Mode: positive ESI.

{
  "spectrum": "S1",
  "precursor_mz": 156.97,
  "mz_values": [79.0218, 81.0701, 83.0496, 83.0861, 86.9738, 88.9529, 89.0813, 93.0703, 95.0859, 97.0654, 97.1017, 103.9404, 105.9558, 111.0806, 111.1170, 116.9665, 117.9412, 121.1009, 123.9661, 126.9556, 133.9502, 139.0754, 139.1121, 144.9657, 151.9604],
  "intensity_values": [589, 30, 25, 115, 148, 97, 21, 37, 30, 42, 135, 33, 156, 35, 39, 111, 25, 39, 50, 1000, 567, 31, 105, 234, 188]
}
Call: Reads as inorganic or metal-containing ion. RT 1.1 min.

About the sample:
MS platform: Q Exactive
Sample: dose: 100 pM; run type: standard; method: Q Exactive; material: mixture of 137 standard compounds
Study: 137 Standarts QE No Background
MassIVE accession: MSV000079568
